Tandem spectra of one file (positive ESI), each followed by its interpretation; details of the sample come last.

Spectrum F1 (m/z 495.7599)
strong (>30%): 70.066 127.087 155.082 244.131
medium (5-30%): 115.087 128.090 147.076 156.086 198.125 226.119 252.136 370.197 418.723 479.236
By mass alone: 115.087 C5H11N2O+, 70.066 C4H8N+. Possible markers: 70.066 (proline immonium). No confident formula. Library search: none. Retention 1.9 min.

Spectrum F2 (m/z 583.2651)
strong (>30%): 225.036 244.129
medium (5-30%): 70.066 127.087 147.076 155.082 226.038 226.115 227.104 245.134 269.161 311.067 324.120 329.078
By mass alone: 70.066 C4H8N+. Formula candidates: C24H44N2O12P+ 0.12. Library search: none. Retention 1.9 min.

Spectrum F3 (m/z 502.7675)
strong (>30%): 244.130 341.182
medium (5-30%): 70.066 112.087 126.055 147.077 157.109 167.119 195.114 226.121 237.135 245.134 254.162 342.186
By mass alone: 70.066 C4H8N+. Possible markers: 70.066 (proline immonium). No confident formula. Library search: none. Retention 2.0 min.

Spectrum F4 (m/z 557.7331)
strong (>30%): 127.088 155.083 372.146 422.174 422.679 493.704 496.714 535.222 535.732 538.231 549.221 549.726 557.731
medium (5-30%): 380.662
No confident formula. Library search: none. Retention 2.0 min.

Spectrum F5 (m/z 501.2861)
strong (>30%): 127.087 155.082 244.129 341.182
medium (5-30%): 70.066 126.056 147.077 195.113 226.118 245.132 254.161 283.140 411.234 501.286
By mass alone: 70.066 C4H8N+. Possible markers: 70.066 (proline immonium). No confident formula. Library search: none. Retention 2.1 min.

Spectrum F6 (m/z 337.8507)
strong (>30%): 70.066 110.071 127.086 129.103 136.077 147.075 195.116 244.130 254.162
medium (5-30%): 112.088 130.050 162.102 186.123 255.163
By mass alone: 70.066 C4H8N+. Possible markers: 70.066 (proline immonium). No confident formula. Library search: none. Retention 2.1 min.

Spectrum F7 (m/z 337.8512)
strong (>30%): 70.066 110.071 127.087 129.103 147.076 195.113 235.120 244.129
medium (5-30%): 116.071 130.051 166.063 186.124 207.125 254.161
By mass alone: 116.071 C5H10NO2+, 70.066 C4H8N+. Possible markers: 70.066 (proline immonium). No confident formula. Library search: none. Retention 2.1 min.

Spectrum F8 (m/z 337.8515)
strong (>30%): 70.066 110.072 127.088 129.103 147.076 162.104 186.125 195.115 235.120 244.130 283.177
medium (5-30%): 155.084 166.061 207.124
By mass alone: 70.066 C4H8N+. Possible markers: 70.066 (proline immonium). No confident formula. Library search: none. Retention 2.1 min.

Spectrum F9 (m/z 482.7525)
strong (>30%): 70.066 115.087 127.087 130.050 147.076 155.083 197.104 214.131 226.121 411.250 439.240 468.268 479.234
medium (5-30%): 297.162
By mass alone: 115.087 C5H11N2O+, 70.066 C4H8N+. Possible markers: 70.066 (proline immonium). No confident formula. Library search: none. Retention 2.1 min.

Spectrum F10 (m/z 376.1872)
strong (>30%): 70.066 [C4H8N+] 136.076 [C8H10NO+] 213.124 [C10H17N2O3+]
medium (5-30%): 91.055 [C7H7+] 98.061 [C5H8NO+] 110.073 [C5H8N3+] 115.085 116.071 [C5H10NO2+] 127.088 [C6H11N2O+] 137.078 214.125 233.128 [C13H17N2O2+] 261.123 [C14H17N2O3+]
weak (<5%): 119.050 [C8H7O+]
[M+H]+ of C19H25N3O5; probably Tyr-Pro-Pro, NC(Cc1ccc(O)cc1)C(=O)N1CCCC1C(=O)N1CCCC1C(=O)O or a near isomer. Likely class: Polypeptides. (p = 0.72). Retention 2.1 min.
Chance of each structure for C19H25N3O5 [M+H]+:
  72% Tyr-Pro-Pro, NC(Cc1ccc(O)cc1)C(=O)N1CCCC1C(=O)N1CCCC1C(=O)O
  28% something else

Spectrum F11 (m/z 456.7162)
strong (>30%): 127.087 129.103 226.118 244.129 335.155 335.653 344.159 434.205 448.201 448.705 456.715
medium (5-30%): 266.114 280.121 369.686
No confident formula. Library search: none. Retention 2.2 min.

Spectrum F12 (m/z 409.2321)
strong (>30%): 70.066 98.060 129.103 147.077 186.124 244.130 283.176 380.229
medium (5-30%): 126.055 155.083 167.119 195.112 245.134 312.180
By mass alone: 70.066 C4H8N+. Possible markers: 70.066 (proline immonium). No confident formula. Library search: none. Retention 2.2 min.

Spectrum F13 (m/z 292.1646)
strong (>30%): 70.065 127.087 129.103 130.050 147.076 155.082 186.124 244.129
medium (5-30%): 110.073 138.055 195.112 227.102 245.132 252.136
By mass alone: 147.076 C5H11N2O3+, 70.065 C4H8N+. Possible markers: 70.065 (proline immonium). No confident formula. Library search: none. Retention 2.2 min.

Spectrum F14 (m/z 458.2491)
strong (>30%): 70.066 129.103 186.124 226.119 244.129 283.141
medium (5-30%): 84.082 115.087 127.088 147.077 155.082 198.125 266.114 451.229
By mass alone: 115.087 C5H11N2O+, 84.082 C5H10N+, 70.066 C4H8N+. Possible markers: 84.082 (lysine or pipecolate immonium), 70.066 (proline immonium). No confident formula. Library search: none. Retention 2.3 min.

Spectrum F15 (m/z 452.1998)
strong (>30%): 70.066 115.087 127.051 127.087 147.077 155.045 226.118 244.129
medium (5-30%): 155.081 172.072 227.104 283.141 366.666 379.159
By mass alone: 115.087 C5H11N2O+, 70.066 C4H8N+. Possible markers: 70.066 (proline immonium). No confident formula. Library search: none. Retention 2.3 min.

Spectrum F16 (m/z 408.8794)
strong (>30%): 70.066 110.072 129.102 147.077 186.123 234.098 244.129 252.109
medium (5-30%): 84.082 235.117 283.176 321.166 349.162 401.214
By mass alone: 84.082 C5H10N+, 70.066 C4H8N+. Possible markers: 84.082 (lysine or pipecolate immonium), 70.066 (proline immonium). No confident formula. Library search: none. Retention 2.3 min.

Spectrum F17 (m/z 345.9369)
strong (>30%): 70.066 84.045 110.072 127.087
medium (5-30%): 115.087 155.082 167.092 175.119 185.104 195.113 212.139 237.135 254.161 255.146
By mass alone: 115.087 C5H11N2O+, 84.045 C4H6NO+, 70.066 C4H8N+. Possible markers: 84.045 (glutamate or glutamine fragment), 70.066 (proline immonium). No confident formula. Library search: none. Retention 2.4 min.

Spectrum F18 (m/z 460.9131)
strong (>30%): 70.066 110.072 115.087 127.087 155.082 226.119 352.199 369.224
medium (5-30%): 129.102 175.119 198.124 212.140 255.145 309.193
By mass alone: 115.087 C5H11N2O+, 70.066 C4H8N+. Possible markers: 70.066 (proline immonium). No confident formula. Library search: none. Retention 2.4 min.

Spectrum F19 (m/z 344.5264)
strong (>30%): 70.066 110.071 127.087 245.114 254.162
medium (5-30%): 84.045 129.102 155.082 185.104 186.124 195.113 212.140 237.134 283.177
By mass alone: 70.066 C4H8N+. Possible markers: 70.066 (proline immonium). No confident formula. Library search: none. Retention 2.4 min.

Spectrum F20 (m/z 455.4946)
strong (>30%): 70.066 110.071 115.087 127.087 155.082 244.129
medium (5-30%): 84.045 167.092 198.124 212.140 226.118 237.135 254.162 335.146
By mass alone: 115.087 C5H11N2O+, 70.066 C4H8N+. Possible markers: 70.066 (proline immonium). Formula candidates: C29H63N2O+ 0.14. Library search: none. Retention 2.4 min.

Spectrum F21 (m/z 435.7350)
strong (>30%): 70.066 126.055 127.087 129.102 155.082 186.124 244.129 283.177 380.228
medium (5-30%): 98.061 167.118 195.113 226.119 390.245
By mass alone: 70.066 C4H8N+. Possible markers: 70.066 (proline immonium). No confident formula. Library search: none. Retention 2.4 min.

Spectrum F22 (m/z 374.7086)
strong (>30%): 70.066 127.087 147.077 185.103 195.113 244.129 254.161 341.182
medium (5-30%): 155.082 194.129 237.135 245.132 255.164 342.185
By mass alone: 70.066 C4H8N+. Possible markers: 70.066 (proline immonium). No confident formula. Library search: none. Retention 2.5 min.

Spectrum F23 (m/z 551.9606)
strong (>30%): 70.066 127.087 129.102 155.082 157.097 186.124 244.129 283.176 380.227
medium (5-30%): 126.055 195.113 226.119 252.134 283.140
By mass alone: 70.066 C4H8N+. Possible markers: 70.066 (proline immonium). No confident formula. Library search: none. Retention 2.5 min.

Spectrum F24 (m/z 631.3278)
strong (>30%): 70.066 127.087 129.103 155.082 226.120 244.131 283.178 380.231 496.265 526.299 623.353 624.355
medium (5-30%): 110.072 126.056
By mass alone: 70.066 C4H8N+. Possible markers: 70.066 (proline immonium). No confident formula. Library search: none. Retention 2.7 min.

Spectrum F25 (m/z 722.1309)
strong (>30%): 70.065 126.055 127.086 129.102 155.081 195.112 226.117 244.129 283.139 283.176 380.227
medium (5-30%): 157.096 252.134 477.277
By mass alone: 70.065 C4H8N+. Possible markers: 70.065 (proline immonium). No confident formula. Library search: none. Retention 2.8 min.

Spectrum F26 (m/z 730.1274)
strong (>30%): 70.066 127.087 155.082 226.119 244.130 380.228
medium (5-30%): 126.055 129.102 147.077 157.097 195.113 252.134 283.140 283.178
By mass alone: 70.066 C4H8N+. Possible markers: 70.066 (proline immonium). No confident formula. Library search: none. Retention 2.9 min.

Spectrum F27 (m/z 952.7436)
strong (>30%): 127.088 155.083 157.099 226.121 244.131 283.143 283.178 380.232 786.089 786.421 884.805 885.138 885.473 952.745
No confident formula. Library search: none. Retention 2.9 min.

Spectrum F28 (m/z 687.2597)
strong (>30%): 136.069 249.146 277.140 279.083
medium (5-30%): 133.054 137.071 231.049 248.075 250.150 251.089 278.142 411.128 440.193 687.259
No confident formula. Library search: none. Retention 3.0 min.

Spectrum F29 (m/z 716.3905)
strong (>30%): 167.084 [C8H11N2O2+] 185.095 280.170 298.180 365.151 383.161 411.266 478.237 496.247 500.314 514.257 [C22H36N5O9+] 609.332 627.342 [C28H47N6O10+ (loss of C3H7NO2)]
medium (5-30%): 401.172 [C16H25N4O8+]
Likely formula C31H53N7O12 ([M+H]+, ion C31H54N7O12+). (p = 0.82). Retention 3.4 min.

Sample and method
Species: Homo sapiens
Instrument: maXis
Material: saliva
Extract: methanol
Time: time point 9
Treatment: after tooth brushing
Project: SEED - Saliva Metabolomics
